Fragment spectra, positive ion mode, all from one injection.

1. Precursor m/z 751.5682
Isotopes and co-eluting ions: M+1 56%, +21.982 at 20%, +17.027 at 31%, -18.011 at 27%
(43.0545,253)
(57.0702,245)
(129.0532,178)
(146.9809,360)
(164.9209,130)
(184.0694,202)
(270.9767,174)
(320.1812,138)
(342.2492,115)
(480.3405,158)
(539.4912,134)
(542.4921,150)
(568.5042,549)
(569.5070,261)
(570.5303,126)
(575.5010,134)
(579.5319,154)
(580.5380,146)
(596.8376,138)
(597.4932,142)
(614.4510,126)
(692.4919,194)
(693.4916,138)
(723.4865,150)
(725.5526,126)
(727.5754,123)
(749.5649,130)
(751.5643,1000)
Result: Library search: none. No formula scored well. Fragments with one fitting formula: 57.0702 C4H9+, 43.0545 C3H7+. Eluted at 16.1 min. Energy setting: 20.

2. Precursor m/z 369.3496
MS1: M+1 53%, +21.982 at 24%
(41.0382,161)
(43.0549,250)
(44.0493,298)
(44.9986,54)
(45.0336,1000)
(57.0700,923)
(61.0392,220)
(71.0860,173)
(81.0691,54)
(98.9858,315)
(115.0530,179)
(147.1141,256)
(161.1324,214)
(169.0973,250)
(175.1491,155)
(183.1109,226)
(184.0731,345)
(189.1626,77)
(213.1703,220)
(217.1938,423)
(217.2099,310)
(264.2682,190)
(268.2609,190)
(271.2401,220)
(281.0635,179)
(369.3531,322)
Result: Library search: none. No formula scored well. Fragments with one fitting formula: 161.1324 C12H17+, 81.0691 C6H9+, 57.0700 C4H9+, 45.0336 C2H5O+, 44.0493 C2H6N+, 41.0382 C3H5+. Eluted at 16.1 min. Energy setting: 20.

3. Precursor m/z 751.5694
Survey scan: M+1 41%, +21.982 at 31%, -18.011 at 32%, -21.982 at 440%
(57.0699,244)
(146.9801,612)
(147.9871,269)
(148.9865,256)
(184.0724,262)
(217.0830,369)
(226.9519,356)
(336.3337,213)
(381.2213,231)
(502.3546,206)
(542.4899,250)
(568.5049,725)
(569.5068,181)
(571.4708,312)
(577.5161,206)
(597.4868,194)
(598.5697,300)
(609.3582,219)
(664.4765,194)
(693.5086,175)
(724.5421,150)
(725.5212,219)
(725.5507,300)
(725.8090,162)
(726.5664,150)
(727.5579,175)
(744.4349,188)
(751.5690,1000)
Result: The ion is C41H81N2NaO6P+. This ion alone may not settle the call. Eluted at 16.1 min. Energy setting: 20.

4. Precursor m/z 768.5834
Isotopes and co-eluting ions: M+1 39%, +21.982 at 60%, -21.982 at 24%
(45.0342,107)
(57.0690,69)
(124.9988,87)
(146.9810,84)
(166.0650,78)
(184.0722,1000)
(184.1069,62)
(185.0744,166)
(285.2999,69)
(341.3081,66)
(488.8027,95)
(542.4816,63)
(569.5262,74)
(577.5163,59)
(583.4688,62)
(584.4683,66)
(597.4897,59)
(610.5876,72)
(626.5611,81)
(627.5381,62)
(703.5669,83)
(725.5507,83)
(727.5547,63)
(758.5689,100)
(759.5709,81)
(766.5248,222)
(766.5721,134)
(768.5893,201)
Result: Tentative composition C44H83NO7P+. A better scan would help confirm this. (p = 0.73). Eluted at 16.1 min. Energy setting: 20.
Assigned peaks: 45.0342 C2H5O+; 57.0690 C4H9+; 124.9988 C2H6O4P+; 166.0650 C12H8N+; 184.0722 C5H15NO4P+; 569.5262 C39H69O2+; 577.5163 C37H69O4+; 583.4688 C31H68O7P+; 626.5611 C38H77NO3P+; 768.5893 precursor

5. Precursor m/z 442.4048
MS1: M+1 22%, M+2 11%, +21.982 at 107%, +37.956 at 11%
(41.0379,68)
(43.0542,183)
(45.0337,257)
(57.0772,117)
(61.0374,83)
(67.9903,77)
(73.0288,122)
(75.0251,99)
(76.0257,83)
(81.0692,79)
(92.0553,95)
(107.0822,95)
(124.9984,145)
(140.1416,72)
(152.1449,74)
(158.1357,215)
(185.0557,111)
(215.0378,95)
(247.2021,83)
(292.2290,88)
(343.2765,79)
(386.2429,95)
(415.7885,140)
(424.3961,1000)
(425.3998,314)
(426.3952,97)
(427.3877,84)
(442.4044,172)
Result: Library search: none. No formula scored well. Fragments with one fitting formula: 81.0692 C6H9+, 45.0337 C2H5O+, 43.0542 C3H7+, 41.0379 C3H5+. Eluted at 16.1 min. Energy setting: 20.

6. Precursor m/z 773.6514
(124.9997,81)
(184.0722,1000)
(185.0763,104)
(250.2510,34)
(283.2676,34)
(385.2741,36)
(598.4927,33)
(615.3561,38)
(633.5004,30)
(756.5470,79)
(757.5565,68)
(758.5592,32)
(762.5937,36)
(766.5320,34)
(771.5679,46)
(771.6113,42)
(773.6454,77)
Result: Likely the lipid SM 39:1;O2 (C44H89N2O6P, [M+H]+). (p = 0.74) The spectrum may be mixed. Eluted at 16.1 min. Energy setting: 20.
Assigned peaks: 124.9997 C2H6O4P+; 184.0722 C5H15NO4P+; 773.6454 precursor

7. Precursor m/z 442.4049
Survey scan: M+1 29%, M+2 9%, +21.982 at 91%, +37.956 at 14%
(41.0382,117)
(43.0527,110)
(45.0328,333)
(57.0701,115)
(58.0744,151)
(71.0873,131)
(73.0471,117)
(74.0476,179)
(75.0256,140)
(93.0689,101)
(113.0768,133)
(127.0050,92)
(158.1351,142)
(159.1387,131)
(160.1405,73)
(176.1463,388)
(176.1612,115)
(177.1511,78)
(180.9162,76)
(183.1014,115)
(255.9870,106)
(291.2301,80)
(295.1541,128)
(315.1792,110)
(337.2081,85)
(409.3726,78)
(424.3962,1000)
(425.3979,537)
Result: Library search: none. No formula scored well. Fragments with one fitting formula: 93.0689 C7H9+, 57.0701 C4H9+, 45.0328 C2H5O+, 41.0382 C3H5+. Eluted at 16.1 min. Energy setting: 20.

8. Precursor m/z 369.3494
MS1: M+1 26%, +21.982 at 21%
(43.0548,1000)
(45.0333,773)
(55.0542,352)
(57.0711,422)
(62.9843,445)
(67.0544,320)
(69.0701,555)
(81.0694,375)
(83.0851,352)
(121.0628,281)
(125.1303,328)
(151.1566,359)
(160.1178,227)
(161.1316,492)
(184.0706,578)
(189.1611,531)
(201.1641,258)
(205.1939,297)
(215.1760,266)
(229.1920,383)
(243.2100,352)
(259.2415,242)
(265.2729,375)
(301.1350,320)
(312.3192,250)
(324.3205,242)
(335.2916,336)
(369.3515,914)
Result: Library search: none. No formula scored well. Fragments with one fitting formula: 161.1316 C12H17+, 83.0851 C6H11+, 81.0694 C6H9+, 69.0701 C5H9+, 67.0544 C5H7+, 55.0542 C4H7+, 45.0333 C2H5O+. Eluted at 16.1 min. Energy setting: 20.

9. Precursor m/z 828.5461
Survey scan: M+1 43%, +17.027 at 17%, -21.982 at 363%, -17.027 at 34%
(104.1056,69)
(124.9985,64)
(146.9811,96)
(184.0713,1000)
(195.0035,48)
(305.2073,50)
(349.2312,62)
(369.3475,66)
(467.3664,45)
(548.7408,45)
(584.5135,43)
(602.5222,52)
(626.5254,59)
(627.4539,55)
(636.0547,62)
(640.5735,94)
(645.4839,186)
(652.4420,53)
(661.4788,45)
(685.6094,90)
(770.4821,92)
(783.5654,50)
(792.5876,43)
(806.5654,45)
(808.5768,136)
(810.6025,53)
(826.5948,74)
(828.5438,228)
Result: Tentative composition C48H79NO8P+. A better scan would help confirm this. Eluted at 16.1 min. Energy setting: 20.

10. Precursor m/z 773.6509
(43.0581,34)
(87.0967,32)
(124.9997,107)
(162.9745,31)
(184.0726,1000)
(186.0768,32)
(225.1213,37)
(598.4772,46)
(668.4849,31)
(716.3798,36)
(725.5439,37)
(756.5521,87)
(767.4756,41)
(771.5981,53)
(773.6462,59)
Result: Likely the lipid SM 39:1;O2 (C44H89N2O6P, [M+H]+). (p = 0.80) The spectrum may be mixed. Eluted at 16.1 min. Energy setting: 20.
Assigned peaks: 124.9997 C2H6O4P+; 184.0726 C5H15NO4P+; 773.6462 precursor

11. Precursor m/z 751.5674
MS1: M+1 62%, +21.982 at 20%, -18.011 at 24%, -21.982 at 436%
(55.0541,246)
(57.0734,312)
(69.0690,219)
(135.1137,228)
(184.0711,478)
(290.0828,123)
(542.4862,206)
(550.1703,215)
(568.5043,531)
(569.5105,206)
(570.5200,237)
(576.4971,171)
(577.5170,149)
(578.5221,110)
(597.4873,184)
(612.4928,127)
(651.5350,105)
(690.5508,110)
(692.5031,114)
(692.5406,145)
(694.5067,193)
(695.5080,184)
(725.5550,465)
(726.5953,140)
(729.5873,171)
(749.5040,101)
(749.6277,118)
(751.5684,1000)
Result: Tentative composition C41H81N2NaO6P+. This ion alone may not settle the call. Eluted at 16.1 min. Energy setting: 20.

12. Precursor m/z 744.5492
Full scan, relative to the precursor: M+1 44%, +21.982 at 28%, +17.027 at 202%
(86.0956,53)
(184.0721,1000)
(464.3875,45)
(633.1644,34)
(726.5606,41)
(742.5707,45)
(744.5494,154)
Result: Tentative composition C41H79NO8P+. Likely class: Glycerophospholipids. (p = 0.81). Eluted at 16.1 min. Energy setting: 20.
Assigned peaks: 86.0956 C5H12N+; 184.0721 C5H15NO4P+; 744.5494 precursor

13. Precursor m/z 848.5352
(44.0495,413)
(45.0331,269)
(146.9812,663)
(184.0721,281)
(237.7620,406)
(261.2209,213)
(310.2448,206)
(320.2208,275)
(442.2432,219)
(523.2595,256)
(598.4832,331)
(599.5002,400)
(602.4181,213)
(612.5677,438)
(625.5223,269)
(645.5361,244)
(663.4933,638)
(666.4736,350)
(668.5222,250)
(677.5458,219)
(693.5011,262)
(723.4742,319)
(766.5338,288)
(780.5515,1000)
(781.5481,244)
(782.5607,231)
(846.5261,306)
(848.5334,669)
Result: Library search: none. No formula scored well. Fragments with one fitting formula: 45.0331 C2H5O+, 44.0495 C2H6N+. The spectrum may be mixed. Eluted at 16.1 min. Energy setting: 20.

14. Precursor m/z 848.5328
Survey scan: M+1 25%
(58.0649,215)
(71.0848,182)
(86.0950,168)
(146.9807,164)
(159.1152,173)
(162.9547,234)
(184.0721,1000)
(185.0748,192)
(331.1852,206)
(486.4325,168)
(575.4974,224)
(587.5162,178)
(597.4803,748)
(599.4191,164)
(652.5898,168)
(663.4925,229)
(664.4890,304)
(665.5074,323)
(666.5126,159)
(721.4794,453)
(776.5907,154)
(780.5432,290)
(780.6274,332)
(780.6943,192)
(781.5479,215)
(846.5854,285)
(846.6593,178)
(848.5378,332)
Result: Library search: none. No formula scored well. Fragments with one fitting formula: 71.0848 C5H11+, 58.0649 C3H8N+. Eluted at 16.1 min. Energy setting: 20.

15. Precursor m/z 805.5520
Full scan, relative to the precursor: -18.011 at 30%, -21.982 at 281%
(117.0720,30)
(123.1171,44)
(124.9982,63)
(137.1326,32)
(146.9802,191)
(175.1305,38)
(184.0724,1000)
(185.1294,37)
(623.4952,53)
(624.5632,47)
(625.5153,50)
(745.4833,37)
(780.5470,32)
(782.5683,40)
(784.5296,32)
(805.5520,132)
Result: A weak lead: PC 38:7, C46H78NO8P, [M+H]+. What was isolated is the M+1 isotope of that ion. (p = 0.67). Eluted at 16.1 min. Energy setting: 20.

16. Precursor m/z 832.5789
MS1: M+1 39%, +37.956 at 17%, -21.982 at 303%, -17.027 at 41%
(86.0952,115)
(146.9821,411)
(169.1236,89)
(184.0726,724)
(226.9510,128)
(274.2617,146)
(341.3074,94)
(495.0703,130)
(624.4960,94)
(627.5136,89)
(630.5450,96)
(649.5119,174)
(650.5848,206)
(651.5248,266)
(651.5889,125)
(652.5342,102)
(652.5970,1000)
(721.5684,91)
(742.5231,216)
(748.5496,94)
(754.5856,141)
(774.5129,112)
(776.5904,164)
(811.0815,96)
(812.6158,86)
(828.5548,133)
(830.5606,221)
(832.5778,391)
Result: Tentative composition C48H83NO8P+. A better scan would help confirm this. Eluted at 16.1 min. Energy setting: 20.

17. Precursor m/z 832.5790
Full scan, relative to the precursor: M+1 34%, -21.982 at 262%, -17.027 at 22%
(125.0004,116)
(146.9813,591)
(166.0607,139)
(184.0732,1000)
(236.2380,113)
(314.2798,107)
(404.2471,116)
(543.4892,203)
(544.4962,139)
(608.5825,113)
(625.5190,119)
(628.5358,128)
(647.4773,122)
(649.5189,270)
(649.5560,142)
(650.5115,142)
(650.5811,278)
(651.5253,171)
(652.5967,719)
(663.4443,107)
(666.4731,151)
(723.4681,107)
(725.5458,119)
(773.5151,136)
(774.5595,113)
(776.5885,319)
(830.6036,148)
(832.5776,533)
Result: Tentative composition C48H83NO8P+. A better scan would help confirm this. Eluted at 16.1 min. Energy setting: 20.

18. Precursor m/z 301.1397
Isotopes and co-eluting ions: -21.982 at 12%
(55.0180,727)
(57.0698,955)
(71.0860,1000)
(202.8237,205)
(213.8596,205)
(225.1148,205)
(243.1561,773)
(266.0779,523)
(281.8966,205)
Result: Tentatively MEHP, CCCCC(CC)COC(=O)c1ccccc1C(=O)O (C16H22O4, [M+Na]+). Likely class: Benzene and substituted derivatives. (p = 0.64). Eluted at 16.1 min. Energy setting: 20.
Assigned peaks: 55.0180 C3H3O+; 57.0698 C4H9+; 71.0860 C5H11+
Possible structures for C16H22O4 [M+Na]+ (probability): 64% MEHP, CCCCC(CC)COC(=O)c1ccccc1C(=O)O; 9% Diisobutyl phthalate, CC(C)COC(=O)c1ccccc1C(=O)OCC(C)C; 27% something else

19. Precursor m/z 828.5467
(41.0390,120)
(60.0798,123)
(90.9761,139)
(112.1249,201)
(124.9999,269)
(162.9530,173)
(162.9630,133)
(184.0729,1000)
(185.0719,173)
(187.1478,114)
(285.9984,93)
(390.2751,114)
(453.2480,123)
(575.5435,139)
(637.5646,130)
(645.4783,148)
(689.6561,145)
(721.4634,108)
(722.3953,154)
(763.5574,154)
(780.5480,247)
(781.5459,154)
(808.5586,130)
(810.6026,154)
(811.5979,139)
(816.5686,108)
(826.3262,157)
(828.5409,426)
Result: Tentative composition C48H79NO8P+. A better scan would help confirm this. The spectrum may be mixed. Eluted at 16.1 min. Energy setting: 20.

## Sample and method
Organism or sample type: Homo sapiens
Instrument: Bruker TIMS tof MS
Sample: material: urine; extract: FASP residue (concentrate); chromatography: Reversed phase; Bruker Intensity Solo 1.8 C18-2 (2.1 × 100 mm 1.8 μm 90 Å)
Project: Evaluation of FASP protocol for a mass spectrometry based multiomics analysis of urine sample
